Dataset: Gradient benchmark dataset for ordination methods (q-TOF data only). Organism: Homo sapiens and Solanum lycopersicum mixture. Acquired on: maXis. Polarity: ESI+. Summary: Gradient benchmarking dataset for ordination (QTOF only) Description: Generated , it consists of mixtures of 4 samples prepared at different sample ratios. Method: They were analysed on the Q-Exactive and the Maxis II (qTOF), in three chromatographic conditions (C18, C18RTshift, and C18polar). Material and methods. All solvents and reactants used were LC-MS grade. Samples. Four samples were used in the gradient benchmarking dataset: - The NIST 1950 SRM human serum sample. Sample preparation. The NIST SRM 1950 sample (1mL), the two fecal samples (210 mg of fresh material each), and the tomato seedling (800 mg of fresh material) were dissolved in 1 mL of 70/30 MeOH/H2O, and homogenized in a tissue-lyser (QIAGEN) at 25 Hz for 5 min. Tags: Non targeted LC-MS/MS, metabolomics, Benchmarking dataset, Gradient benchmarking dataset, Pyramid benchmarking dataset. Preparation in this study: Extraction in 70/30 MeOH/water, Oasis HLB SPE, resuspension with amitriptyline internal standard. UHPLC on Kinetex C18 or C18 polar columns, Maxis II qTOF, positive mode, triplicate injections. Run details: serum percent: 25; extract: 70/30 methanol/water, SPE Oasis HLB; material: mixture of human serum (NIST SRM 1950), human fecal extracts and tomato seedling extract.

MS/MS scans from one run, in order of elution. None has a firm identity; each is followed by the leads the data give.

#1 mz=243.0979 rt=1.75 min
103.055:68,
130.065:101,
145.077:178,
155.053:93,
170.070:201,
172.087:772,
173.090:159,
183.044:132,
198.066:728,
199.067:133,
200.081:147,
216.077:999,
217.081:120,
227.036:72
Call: Ion C11H11N6O+, likely [M+H]+ of C11H10N6O; structure open. Confidence 0.71.
Peaks:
  145.077 = C9H9N2+ (C2H2N4O lost)
  170.070 = C10H8N3+ (CH3N3O lost)
  172.087 = C10H10N3+ (CHN3O lost)

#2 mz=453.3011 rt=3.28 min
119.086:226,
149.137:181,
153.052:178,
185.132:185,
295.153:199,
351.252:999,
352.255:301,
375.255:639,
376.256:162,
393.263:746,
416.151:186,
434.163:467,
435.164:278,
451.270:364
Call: Ion formula probably C27H42NaO4+. This ion alone may not settle the call.

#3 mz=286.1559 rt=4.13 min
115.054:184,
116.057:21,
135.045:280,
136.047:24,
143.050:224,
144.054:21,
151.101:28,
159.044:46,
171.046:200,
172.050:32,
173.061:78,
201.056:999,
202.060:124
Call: Ion formula probably C16H20N3O2+.

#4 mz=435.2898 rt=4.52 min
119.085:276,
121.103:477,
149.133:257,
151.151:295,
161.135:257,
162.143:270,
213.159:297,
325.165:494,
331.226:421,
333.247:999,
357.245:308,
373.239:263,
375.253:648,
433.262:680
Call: Ion formula probably C27H40NaO3+. This ion alone may not settle the call.

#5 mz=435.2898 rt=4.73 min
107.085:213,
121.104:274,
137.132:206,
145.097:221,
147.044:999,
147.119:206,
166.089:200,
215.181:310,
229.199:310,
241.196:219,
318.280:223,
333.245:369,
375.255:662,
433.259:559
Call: Ion formula probably C27H40NaO3+. This ion alone may not settle the call.

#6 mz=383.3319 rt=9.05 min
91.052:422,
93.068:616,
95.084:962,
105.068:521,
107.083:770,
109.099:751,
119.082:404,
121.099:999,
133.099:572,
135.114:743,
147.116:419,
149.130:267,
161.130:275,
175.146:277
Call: Ion formula C27H43O+; adduct and structure open. Some main peaks are unassigned, so the spectrum may be mixed.

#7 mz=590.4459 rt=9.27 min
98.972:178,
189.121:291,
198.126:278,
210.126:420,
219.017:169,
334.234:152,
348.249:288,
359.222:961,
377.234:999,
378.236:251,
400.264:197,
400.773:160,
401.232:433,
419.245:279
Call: Ion formula probably C33H61NNaO6+. This ion alone may not settle the call. Confidence 0.60.
Peaks:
  359.222 = C20H32NaO4+
  419.245 = C22H36NaO6+

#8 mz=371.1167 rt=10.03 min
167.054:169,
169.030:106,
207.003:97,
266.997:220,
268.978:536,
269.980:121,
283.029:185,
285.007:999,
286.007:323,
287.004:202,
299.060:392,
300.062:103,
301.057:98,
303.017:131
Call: Reads as siloxane background ion. Confidence 0.95.
